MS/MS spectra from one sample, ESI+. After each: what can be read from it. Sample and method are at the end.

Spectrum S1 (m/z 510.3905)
184.0728:100 104.1061:82[C5H14NO+] 124.9985:43[C2H6O4P+] 341.3002:26 508.3796:25 86.0964:25[C5H12N+] 240.0994:21 510.3962:21 181.0261:16 449.2360:12 143.0099:6[C2H8O5P+] 155.0054:5 215.1787:5[C16H23+] 367.3091:5 185.0831:4 242.1121:4[C8H21NO5P+] 104.1290:4
Which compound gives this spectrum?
A weak lead: LPC O-18:0, C26H56NO6P, [M+H]+. (p = 0.52). Eluted at 7.7 min.

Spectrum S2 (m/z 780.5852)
184.0723:100 361.2731:24[C23H37O3+] 389.3042:18[C25H41O3+] 337.2719:13[C21H37O3+] 339.2892:12 641.5984:11 420.3251:11[C29H42NO+] 390.3041:9 387.2849:8[C25H39O3+] 778.5597:6 146.9813:6 639.5712:6[C43H75O3+] 109.0998:5[C8H13+] 392.2859:5 149.1326:5[C11H17+] 388.2871:5 780.5782:4[C45H83NO7P+ precursor]
What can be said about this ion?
Ion formula probably C45H83NO7P+. Class: Glycerophospholipids. (p = 0.89). Eluted at 7.7 min.

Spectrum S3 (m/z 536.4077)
184.0719:100 104.1078:67 536.4035:60[C28H59NO6P+ precursor] 124.9991:19[C2H6O4P+] 86.1036:6 135.1194:5 105.1092:5 341.3043:4[C21H41O3+] 98.9892:4 102.0910:4[C5H12NO+] 337.1865:4
What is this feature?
Likely formula C28H58NO6P ([M+H]+, ion C28H59NO6P+). Class: Glycerophospholipids. This scan alone may not settle the call. (p = 0.91). Eluted at 7.7 min.

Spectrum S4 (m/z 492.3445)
320.3298:100[C22H42N+] 338.3405:37[C22H44NO+] 321.3337:21 418.3068:9[C22H45NO4P+ (loss of C3H6O2)] 474.3342:7[C25H49NO5P+ (loss of H2O)] 339.3443:6 155.0091:5[C3H8O5P+]
Annotation?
Probably LPE O-20:2, C25H50NO6P, as [M+H]+. (p = 0.88). Eluted at 7.7 min.

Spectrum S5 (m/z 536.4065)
104.1056:100[C5H14NO+] 184.0719:71 536.4070:58[C28H59NO6P+ precursor] 124.9979:23[C2H6O4P+] 86.0953:7[C5H12N+] 185.0740:5 105.1102:5 518.4008:5
Identity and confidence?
A weak lead: LPC O-20:1, C28H58NO6P, [M+H]+. (p = 0.55). Eluted at 7.7 min.

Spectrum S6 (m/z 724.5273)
337.2713:100[C21H37O3+] 184.0712:86 339.2877:43[C21H39O3+] 361.2713:28[C23H37O3+] 587.5391:18[C39H71O3+] 109.0994:15[C8H13+] 185.0747:14 392.2944:12[C27H38NO+] 338.2772:12 135.1191:11 203.1744:10 199.1432:8 584.5101:8[C35H71NO3P+] 292.2926:8 124.9991:8[C2H6O4P+] 466.3279:7[C23H49NO6P+] 123.1156:7[C9H15+] 633.8788:7
Identity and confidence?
Ion formula probably C41H75NO7P+. Class: Glycerophospholipids. (p = 0.82). Eluted at 7.8 min.

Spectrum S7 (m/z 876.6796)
184.0718:100 876.6823:14[C52H95NO7P+ precursor] 603.5339:12 184.1075:11[C6H19NO3P+] 673.6691:6 366.1436:6[C18H25NO5P+] 110.1034:6 504.3390:6[C26H51NO6P+] 185.0800:5[C9H13O4+] 321.2296:5 124.9959:5 273.1472:5[C17H21O3+] 752.5138:5 817.6000:5[C49H86O7P+ (loss of C3H9N)] 291.1330:5[C13H24O5P+] 335.2137:4 689.9222:4 762.6158:4
Identity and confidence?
Likely formula C52H94NO7P ([M+H]+, ion C52H95NO7P+). Class: Glycerophospholipids. (p = 0.75). Eluted at 7.8 min.

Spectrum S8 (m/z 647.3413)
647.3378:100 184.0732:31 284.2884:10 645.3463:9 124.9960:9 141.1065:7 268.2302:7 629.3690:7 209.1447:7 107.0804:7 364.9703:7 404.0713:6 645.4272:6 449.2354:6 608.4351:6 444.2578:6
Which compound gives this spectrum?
Mass differences fit C8H13NO5 to 444.2578. By mass alone: 107.0804 C3H11N2O2+. Eluted at 7.8 min.

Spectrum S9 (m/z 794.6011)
184.0722:100 606.5528:97 605.5474:95[C39H73O4+] 607.5572:39 352.2881:8 265.2509:8[C18H33O+] 608.5664:8 268.2698:6 342.3150:6[C24H40N+] 138.0526:6 794.6093:6[C46H85NO7P+ precursor] 109.1009:5[C8H13+] 185.0791:5[C9H13O4+] 247.2377:5 266.2599:5 264.2696:5 353.2886:4 656.5688:4[C39H79NO4P+]
Best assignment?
Ion formula probably C46H85NO7P+. This scan alone may not settle the call. (p = 0.67). Eluted at 7.9 min.

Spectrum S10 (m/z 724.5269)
337.2726:100[C21H37O3+] 184.0721:84 339.2884:29[C21H39O3+] 361.2786:24 587.5386:12[C39H71O3+] 203.1779:11[C15H23+] 364.2621:10[C25H34NO+] 681.4753:9 294.3110:9 390.2801:8 307.3001:8 392.2935:8[C27H38NO+] 186.0749:7 583.4946:6 335.2596:6 155.0132:5 338.2730:5 164.0047:5
What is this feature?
Ion formula C41H75NO7P+; adduct and structure open. Class: Glycerophospholipids. This scan alone may not settle the call. (p = 0.95). Eluted at 7.9 min.

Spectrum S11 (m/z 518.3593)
346.3450:100[C24H44N+] 155.0100:29[C3H8O5P+] 347.3449:28 364.3589:26 365.3613:11 518.3613:10[C27H53NO6P+ precursor] 444.3260:8 184.0724:8 445.3223:7 93.0728:5 105.0682:4[C8H9+] 168.1682:4 82.0613:4 107.0819:4 133.1006:4[C10H13+] 366.3676:4 81.0796:4 95.0878:4
Best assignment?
Likely formula C27H52NO6P ([M+H]+, ion C27H53NO6P+). Class: Glycerophospholipids. (p = 0.88). Eluted at 7.9 min.

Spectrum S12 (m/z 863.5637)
603.5333:100[C39H71O4+] 605.5522:50 604.5406:34[C39H72O4+•] 520.5148:17 606.5491:13 184.0686:11 204.0836:9 265.2599:8 264.2657:8 361.2827:7[C20H42O3P+] 521.5163:6 602.5463:6 607.5588:6 420.2164:6 806.9286:6 152.0652:5 721.6467:5 147.1201:5
Annotation?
Likely formula C45H83O13P ([M+H]+, ion C45H84O13P+). Class: Glycerophospholipids. (p = 0.82). Eluted at 7.9 min.

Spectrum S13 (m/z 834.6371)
184.0708:100 747.4846:15 474.3624:12 361.2757:11[C26H35N+•] 185.0790:11[C9H13O4+] 577.5184:11 775.5624:11[C46H80O7P+ (loss of C3H9N)] 363.2829:11 578.5190:10[C33H73NO4P+] 653.5623:10 834.6282:9[C49H89NO7P+ precursor] 186.0734:9 830.7131:8 832.5822:8 362.2778:8[C19H41NO3P+] 652.5972:8[C44H78NO2+] 262.0491:8 208.0001:7
Best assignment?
Ion formula probably C49H89NO7P+. Class: Glycerophospholipids. (p = 0.75). Eluted at 8.0 min.

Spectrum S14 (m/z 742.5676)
603.5321:100[C39H71O4+] 184.0720:94 605.5496:48[C39H73O4+] 604.5326:40 341.3038:6[C21H41O3+] 599.5099:6[C36H72O4P+] 265.2502:5[C18H33O+] 742.5657:5[C42H81NO7P+ precursor] 308.2874:4 363.2967:4 313.2726:4[C19H37O3+]
Which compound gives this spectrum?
Ion formula probably C42H81NO7P+. This scan alone may not settle the call. (p = 0.51). Eluted at 8.0 min.

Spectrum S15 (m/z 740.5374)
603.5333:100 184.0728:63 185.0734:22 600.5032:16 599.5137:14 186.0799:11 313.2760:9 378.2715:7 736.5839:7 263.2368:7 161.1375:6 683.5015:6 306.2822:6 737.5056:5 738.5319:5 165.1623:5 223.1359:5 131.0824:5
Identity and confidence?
Mass differences fit C2H8NO4P to 599.5137. By mass alone: 161.1375 C6H17N4O+. Eluted at 8.1 min.

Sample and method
Organism or sample type: Homo sapiens
Mass spectrometer: maXis
Preparation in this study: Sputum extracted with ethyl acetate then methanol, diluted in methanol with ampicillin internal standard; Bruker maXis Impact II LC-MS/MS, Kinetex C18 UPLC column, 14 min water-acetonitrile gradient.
Extract: ethyl acetate and methanol
Material: sputum
Method: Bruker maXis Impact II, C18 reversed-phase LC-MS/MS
Clinical group: cystic fibrosis
Data set: Longitudinal CF Sputum Samples
